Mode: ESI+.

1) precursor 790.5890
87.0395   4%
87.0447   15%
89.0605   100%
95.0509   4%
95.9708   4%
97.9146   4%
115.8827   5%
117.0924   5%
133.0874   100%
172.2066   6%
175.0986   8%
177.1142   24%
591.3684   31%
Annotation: Tentative composition C39H84NO14+. This spectrum alone may not be enough to confirm it. Confidence 0.69. RT 9.9 min.
Annotated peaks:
87.0447 C4H7O2+
89.0605 C4H9O2+
172.2066 C11H26N+
177.1142 C11H15NO+•

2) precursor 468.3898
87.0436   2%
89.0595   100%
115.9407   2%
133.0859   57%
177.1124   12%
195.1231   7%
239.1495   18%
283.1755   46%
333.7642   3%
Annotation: Ion C24H54NO7+, likely [M+NH4]+ of C24H50O7; structure open. Class: Organooxygen compounds. Confidence 0.84. RT 9.9 min.
Annotated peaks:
195.1231 C8H19O5+
239.1495 C10H23O6+
283.1755 C12H27O7+
Structure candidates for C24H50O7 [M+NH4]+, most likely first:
Hexaethylene glycol monododecyl ether, CCCCCCCCCCCCOCCOCCOCCOCCOCCOCCO (38%)
CCCCCCCCCCC(C)OCCOCCOCCOCCOCCOCCO (in silico) (5%)
none of these (57%)

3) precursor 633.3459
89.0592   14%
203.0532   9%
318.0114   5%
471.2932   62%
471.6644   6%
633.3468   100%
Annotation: Tentative composition C29H54NaO13+. Class: Fatty Acyls. Confidence 0.85. RT 9.7 min.
Annotated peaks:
89.0592 C4H9O2+
203.0532 C6H12NaO6+
471.2932 C23H44NaO8+
633.3468 precursor
Structure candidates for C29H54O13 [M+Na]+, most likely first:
O=C(O)CCCCCCCCCCCCCCCCOCC1(OC2OC(CO)C(O)C(O)C2O)OC(CO)C(O)C1O (11%)
CCCCCCCCCCCCCCCCC(=O)OC1(OC2(CO)OC(CO)C(O)C2O)OC(CO)C(O)C(O)C1O (6%)
COC(=O)CCCCCCCCCCCCCCCOC1OC(CO)C(O)C(O)C1OC1OC(CO)C(O)C(O)C1O (5%)
none of these (78%)

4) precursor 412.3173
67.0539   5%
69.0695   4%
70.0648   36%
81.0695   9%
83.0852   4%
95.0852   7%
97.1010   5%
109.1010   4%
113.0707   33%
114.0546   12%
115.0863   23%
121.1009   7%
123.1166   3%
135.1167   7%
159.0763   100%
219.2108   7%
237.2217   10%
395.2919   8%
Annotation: Tentatively the lipid FA 16:1 amide of citrulline (C22H41N3O4, [M+H]+). Confidence 0.69. RT 10.0 min.
Annotated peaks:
67.0539 C5H7+
69.0695 C5H9+
70.0648 C4H8N+
81.0695 C6H9+
83.0852 C6H11+
95.0852 C7H11+
97.1010 C7H13+
113.0707 C5H9N2O+
114.0546 C5H8NO2+
115.0863 C5H11N2O+
121.1009 C9H13+
135.1167 C10H15+
159.0763 C6H11N2O3+
219.2108 C16H27+
237.2217 C16H29O+

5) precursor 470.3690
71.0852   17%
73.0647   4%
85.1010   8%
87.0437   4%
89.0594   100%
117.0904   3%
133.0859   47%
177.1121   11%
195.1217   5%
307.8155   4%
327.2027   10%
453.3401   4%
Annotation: [M+NH4]+ of C23H48O8; best candidate, uncertain: CCCCCCCCCOCCOCCOCCOCCOCCOCCOCCO. Class: Organooxygen compounds. Confidence 0.60. RT 9.8 min.
Annotated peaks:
71.0852 C5H11+
85.1010 C6H13+
87.0437 C4H7O2+
89.0594 C4H9O2+
133.0859 C6H13O3+
177.1121 C8H17O4+
195.1217 C8H19O5+
453.3401 C23H49O8+
Structure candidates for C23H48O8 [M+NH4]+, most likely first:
CCCCCCCCCOCCOCCOCCOCCOCCOCCOCCO (60%)
none of these (40%)

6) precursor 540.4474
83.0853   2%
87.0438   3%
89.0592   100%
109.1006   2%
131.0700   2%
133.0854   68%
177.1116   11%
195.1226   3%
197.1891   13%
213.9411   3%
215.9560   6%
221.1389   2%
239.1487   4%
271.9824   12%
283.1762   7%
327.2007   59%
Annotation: [M+NH4]+ of C28H58O8; a weak lead is CCCCCCCCCCCCCCOCCOCCOCCOCCOCCOCCOCCO or something close to it. Class: Organooxygen compounds. Confidence 0.59. RT 9.9 min.
Annotated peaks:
197.1891 C13H25O+
327.2007 C14H31O8+
Structure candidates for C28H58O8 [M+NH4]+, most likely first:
CCCCCCCCCCCCCCOCCOCCOCCOCCOCCOCCOCCO (59%)
none of these (41%)

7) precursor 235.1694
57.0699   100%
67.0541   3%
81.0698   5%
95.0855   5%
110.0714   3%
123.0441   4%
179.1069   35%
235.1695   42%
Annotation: Likely 3,5-Ditert-butyl-4-hydroxybenzaldehyde, CC(C)(C)c1cc(C=O)cc(C(C)(C)C)c1O (C15H22O2, [M+H]+). Confidence 0.86. RT 10.0 min.
Annotated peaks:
57.0699 C4H9+ (piece *C(C)(C)C)
81.0698 C6H9+
95.0855 C7H11+
123.0441 C7H7O2+
179.1069 C11H15O2+ (piece *c1cc(C=O)cc(C(C)(C)C)c1O)
235.1695 precursor
Structure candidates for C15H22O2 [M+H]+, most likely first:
3,5-Ditert-butyl-4-hydroxybenzaldehyde, CC(C)(C)c1cc(C=O)cc(C(C)(C)C)c1O (86%)
3,5-Di-tert-butylsalicylaldehyde, CC(C)(C)c1cc(C=O)c(O)c(C(C)(C)C)c1 (6%)
none of these (8%)

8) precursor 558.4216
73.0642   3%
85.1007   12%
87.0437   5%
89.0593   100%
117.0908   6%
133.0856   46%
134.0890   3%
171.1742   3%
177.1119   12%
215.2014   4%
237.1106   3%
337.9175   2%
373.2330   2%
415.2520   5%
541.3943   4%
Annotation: [M+NH4]+ of C27H56O10; best candidate, uncertain: CCCCCCCCCOCCOCCOCCOCCOCCOCCOCCOCCOCCO. Class: Organooxygen compounds. Confidence 0.69. RT 9.8 min.
Annotated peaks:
85.1007 C6H13+
87.0437 C4H7O2+
89.0593 C4H9O2+
117.0908 C6H13O2+
133.0856 C6H13O3+
177.1119 C8H17O4+
415.2520 C18H39O10+
Structure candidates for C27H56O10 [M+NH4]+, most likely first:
CCCCCCCCCOCCOCCOCCOCCOCCOCCOCCOCCOCCO (69%)
none of these (31%)

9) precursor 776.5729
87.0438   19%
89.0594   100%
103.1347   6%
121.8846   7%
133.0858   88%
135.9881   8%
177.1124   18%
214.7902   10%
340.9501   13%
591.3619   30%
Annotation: Tentative composition C38H82NO14+. Class: Organooxygen compounds. Confidence 0.50. RT 9.9 min.
Annotated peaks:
87.0438 C4H7O2+
89.0594 C4H9O2+
133.0858 C6H13O3+
177.1124 C8H17O4+
Structure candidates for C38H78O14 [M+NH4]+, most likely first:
CCCCCCCCCCCCOCCOCCOCCOCCOCCOCCOCCOCCOCCOCCOCCOCCOCCO (42%)
none of these (58%)

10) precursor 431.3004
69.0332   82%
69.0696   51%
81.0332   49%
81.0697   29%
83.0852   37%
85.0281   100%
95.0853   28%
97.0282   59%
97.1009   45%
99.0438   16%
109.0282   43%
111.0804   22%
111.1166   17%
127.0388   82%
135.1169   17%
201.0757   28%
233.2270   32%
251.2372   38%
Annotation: Tentative composition C23H43O7+. Confidence 0.63. RT 9.7 min.
Annotated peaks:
69.0332 C4H5O+
69.0696 C5H9+
81.0332 C5H5O+
81.0697 C6H9+
83.0852 C6H11+
85.0281 C4H5O2+
95.0853 C7H11+
97.0282 C5H5O2+
97.1009 C7H13+
99.0438 C5H7O2+
109.0282 C6H5O2+
111.0804 C7H11O+
111.1166 C8H15+
127.0388 C6H7O3+
135.1169 C10H15+
201.0757 C9H13O5+
233.2270 C17H29+
251.2372 C17H31O+

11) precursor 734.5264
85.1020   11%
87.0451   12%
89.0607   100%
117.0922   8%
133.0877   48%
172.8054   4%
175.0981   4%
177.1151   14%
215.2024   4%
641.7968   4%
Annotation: Tentative composition C35H76NO14+. A better scan would help confirm this. RT 9.8 min.

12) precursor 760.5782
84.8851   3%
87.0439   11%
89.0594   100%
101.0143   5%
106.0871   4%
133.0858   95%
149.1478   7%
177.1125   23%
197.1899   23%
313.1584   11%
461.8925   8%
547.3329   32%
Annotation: Ion C38H82NO13+, likely [M+NH4]+ of C38H78O13; structure open. Class: Organooxygen compounds. Confidence 0.78. RT 9.9 min.
Annotated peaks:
87.0439 C4H7O2+
89.0594 C4H9O2+
133.0858 C6H13O3+
177.1125 C8H17O4+
197.1899 C13H25O+
547.3329 C24H51O13+
Structure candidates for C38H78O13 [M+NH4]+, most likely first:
CCCCCCCCCCCCCCOCCOCCOCCOCCOCCOCCOCCOCCOCCOCCOCCOCCO (36%)
CCCCCCCCCCCCC(C)OCCOCCOCCOCCOCCOCCOCCOCCOCCOCCOCCOCCO (in silico) (3%)
none of these (61%)

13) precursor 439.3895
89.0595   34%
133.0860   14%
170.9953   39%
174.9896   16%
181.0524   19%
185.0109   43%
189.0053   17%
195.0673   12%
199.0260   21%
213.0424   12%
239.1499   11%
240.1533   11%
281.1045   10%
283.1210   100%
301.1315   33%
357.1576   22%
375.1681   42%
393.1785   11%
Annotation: The ion is C26H51N2O3+. A better scan would help confirm this. Much of the strong signal is not assigned to this ion. RT 9.9 min.

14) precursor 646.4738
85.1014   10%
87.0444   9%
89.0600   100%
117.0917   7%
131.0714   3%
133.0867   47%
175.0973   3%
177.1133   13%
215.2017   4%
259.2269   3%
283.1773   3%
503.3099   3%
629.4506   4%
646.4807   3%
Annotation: Tentative composition C31H68NO12+. Another ion of the same compound would help confirm this. Confidence 0.62. RT 9.8 min.
Annotated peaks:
85.1014 C6H13+
87.0444 C4H7O2+
89.0600 C4H9O2+
117.0917 C6H13O2+
133.0867 C6H13O3+

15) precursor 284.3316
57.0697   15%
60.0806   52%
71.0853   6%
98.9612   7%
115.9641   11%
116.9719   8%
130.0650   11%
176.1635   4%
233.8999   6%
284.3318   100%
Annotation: Likely cetrimonium, CCCCCCCCCCCCCCCC[N+](C)(C)C or a close isomer (C19H42N, [M]+). Class: Organonitrogen compounds. Confidence 0.76. RT 9.8 min.
Annotated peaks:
57.0697 C4H9+
60.0806 C3H10N+
71.0853 C5H11+
284.3318 precursor
Structure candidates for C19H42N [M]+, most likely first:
cetrimonium, CCCCCCCCCCCCCCCC[N+](C)(C)C (76%)
none of these (24%)

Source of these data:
Source: Amycolatopsis japonicum
Acquired on: Orbitrap ID-X
Preparation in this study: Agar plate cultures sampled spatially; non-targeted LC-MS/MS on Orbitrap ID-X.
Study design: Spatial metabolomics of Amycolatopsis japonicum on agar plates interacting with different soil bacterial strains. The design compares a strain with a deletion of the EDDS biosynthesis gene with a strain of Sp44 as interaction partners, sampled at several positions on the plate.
Setting: agar plate
Study: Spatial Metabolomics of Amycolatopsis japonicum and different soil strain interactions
